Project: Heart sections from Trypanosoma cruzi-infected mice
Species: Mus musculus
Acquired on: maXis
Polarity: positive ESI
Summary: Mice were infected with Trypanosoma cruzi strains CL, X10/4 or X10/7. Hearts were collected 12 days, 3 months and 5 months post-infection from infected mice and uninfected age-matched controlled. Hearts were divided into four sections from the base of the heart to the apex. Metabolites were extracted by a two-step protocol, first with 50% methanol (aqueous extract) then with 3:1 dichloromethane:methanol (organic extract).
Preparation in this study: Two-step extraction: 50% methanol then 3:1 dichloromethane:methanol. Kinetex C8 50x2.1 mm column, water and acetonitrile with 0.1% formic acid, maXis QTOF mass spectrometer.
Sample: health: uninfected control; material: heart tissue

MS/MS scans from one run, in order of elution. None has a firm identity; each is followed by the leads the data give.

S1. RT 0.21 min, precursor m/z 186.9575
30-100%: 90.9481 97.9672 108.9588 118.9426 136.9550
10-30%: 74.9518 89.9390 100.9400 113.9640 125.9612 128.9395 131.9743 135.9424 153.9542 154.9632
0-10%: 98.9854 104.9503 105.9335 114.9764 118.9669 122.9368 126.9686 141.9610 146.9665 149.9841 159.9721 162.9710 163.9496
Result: Likely inorganic or metal-containing ion.

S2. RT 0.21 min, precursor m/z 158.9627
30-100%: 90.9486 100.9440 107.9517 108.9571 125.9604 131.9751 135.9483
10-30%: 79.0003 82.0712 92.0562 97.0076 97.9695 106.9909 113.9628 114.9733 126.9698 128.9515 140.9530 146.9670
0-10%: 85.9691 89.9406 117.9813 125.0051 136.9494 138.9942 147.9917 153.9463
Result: Likely inorganic or metal-containing ion.

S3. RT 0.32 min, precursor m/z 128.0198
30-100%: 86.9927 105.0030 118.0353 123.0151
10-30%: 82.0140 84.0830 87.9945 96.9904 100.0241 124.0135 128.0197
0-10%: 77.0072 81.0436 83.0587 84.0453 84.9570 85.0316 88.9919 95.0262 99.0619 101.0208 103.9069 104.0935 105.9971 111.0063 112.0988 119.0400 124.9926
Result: Probably not a sample metabolite as such: magnesium adduct ion, MgC3H6NO3+.

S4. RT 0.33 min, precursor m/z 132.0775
30-100%: 90.0552 [C3H8NO2+ (CH2N2 lost)] 132.0775 [precursor]
10-30%: 87.0558 [C3H7N2O+ (CH3NO lost)]
0-10%: 86.0964 86.9931 87.0788 91.0563 105.0045 114.0668 [C4H8N3O+ (H2O lost)] 115.0520 123.0140
Result: [M+H]+ of C4H9N3O2, probably Creatine, CN(CC(=O)O)C(=N)N. Likely class: Carboxylic acids and derivatives.
Ranked candidates for C4H9N3O2 [M+H]+: Creatine, CN(CC(=O)O)C(=N)N (0.85) | none of these (0.15)

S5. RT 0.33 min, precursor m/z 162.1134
30-100%: 85.0287 [C4H5O2+ (C3H11NO lost)] 103.0396 [C4H7O3+ (C3H9N lost)] 162.1133 [precursor]
10-30%: 102.0910 [C5H12NO+ (C2H4O2 lost)]
0-10%: 74.9774 84.0423 84.9595 86.9926 88.9891 103.0955 103.9323 104.0281 107.0015 116.9758 117.9850 121.0360 123.0169 131.0174 133.0330 135.0319 151.0423 152.0454
Result: Composition C7H16NO3+; not identified further. This scan alone may not settle the call.

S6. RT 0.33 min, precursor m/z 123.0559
30-100%: 80.0496 [C5H6N+ (HNCO lost)] 123.0560 [precursor]
10-30%: 78.0334 [C5H4N+ (CH3NO lost)] 96.0449 [C5H6NO+ (HCN lost)]
0-10%: 79.0405 105.0044 106.0293 [C6H4NO+ (NH3 lost)]
Result: [M+H]+ of C6H6N2O, probably Nicotinamide, NC(=O)c1cccnc1. Likely class: Pyridines and derivatives.
Ranked candidates for C6H6N2O [M+H]+: Nicotinamide, NC(=O)c1cccnc1 (0.90) | none of these (0.10)

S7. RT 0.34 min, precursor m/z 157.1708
30-100%: 110.0708 140.1428 [C9H18N+ (NH3 lost)] 157.1710 [precursor]
10-30%: 83.0597 84.0821 [C5H10N+ (C4H11N lost)] 85.0769 [C4H9N2+ (C5H12 lost)] 105.0036 113.0305 118.0360
0-10%: 83.0860 [C6H11+ (C3H10N2 lost)] 84.9620 87.9945 88.0265 96.0656 102.9368 108.0192 110.0186 123.0110 124.0159 124.9939 125.0282 128.9810 131.0193 132.9972 133.9896 141.1378 [C8H17N2+ (CH4 lost)] 148.0309 149.0305
Result: Best ion formula, uncertain: C9H21N2+. This scan alone may not settle the call.

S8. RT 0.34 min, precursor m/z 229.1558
30-100%: 142.0865 [C7H12NO2+ (C4H9NO lost)] 229.1557 [precursor]
10-30%: 181.9974 184.0138
0-10%: 96.0801 [C6H10N+] 97.0861 105.1151 109.1037 114.0545 [C5H8NO2+] 114.0928 [C6H12NO+] 115.0560 117.0658 [C4H9N2O2+] 118.9446 124.0730 137.0341 159.0027 166.0042 168.0297 170.0791 171.9274 174.9864 183.0051 185.9841 189.9202 199.9917 201.0048 202.9983 218.0127
Result: [M]+ of C11H21N2O3; best candidate, uncertain: Tmap, CC(C(=O)N1CCCC1C(=O)[O-])[N+](C)(C)C. This scan alone may not settle the call.
Ranked candidates for C11H20N2O3 [M]+: Tmap, CC(C(=O)N1CCCC1C(=O)[O-])[N+](C)(C)C (0.63) | none of these (0.37)

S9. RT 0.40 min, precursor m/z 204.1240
30-100%: 85.0289 [C4H5O2+] 204.1241 [precursor]
10-30%: 84.0811 [C5H10N+] 174.9892
0-10%: 84.9309 86.0330 86.9942 89.9423 117.9362 118.0275 120.9836 125.9631 128.9485 129.0803 132.0994 145.0494 175.9785 178.9970 180.9426 181.9861 184.0125 198.0063
Result: Composition C9H18NO4+; not identified further. This scan alone may not settle the call.

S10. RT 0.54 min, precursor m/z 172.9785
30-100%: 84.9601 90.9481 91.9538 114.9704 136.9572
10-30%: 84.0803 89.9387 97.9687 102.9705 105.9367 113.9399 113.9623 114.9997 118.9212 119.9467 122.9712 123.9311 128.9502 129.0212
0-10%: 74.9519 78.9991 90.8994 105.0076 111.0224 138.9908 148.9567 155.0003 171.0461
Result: Precursor loses 2 H2O to 136.9572.

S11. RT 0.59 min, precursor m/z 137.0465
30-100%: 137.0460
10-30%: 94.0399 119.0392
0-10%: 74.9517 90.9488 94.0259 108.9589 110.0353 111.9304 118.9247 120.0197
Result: Likely formula C5H4N4O ([M+H]+, ion C5H5N4O+).

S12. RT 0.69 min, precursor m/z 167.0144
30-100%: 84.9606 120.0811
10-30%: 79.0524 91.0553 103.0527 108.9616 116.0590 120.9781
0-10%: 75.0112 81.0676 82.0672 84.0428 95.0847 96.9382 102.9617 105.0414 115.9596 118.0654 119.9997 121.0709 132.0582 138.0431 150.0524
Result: Probably not a sample metabolite as such: calcium adduct ion, CaC5H7N2O2+. This scan alone may not settle the call.

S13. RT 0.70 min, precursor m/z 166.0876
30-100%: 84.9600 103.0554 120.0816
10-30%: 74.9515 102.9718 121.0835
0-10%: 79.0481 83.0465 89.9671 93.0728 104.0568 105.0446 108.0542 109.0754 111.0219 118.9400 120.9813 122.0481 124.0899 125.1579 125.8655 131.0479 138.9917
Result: Precursor loses CH2O2 to 120.0816. Low-mass fragments fit 120.0816 C8H10N+, 103.0554 C8H7+. Often a marker: 120.0816 (phenylalanine immonium); isomers are possible.

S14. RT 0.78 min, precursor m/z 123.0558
30-100%: 80.0490 [C5H6N+ (HNCO lost)] 123.0562 [precursor]
10-30%: 96.0437 [C5H6NO+ (HCN lost)] 106.0289 [C6H4NO+ (NH3 lost)]
0-10%: 78.0322 86.9937 95.0483 108.0590
Result: [M+H]+ of C6H6N2O, probably Nicotinamide, NC(=O)c1cccnc1. Likely class: Pyridines and derivatives. This scan alone may not settle the call.
Ranked candidates for C6H6N2O [M+H]+: Nicotinamide, NC(=O)c1cccnc1 (0.76) | none of these (0.24)

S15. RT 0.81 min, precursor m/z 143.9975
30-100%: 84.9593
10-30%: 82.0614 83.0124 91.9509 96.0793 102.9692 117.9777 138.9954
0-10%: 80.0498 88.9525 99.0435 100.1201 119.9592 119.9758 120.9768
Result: Likely inorganic or metal-containing ion. This scan alone may not settle the call.

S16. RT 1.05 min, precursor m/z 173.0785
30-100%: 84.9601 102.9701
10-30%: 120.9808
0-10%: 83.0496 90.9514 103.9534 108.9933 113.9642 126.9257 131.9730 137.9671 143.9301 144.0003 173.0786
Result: Likely inorganic or metal-containing ion. This scan alone may not settle the call.

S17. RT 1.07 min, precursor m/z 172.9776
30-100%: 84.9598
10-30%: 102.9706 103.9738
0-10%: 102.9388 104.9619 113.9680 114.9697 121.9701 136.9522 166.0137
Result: Likely inorganic or metal-containing ion.

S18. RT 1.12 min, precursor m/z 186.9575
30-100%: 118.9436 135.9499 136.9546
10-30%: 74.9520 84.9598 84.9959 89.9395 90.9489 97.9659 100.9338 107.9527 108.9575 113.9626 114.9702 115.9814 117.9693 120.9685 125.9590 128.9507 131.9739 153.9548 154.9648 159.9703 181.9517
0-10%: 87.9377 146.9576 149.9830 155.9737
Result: Likely inorganic or metal-containing ion. This scan alone may not settle the call.

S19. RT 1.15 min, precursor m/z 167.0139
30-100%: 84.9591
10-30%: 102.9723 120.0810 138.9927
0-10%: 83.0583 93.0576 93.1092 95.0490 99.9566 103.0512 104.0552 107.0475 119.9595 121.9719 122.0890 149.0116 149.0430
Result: Likely inorganic or metal-containing ion.
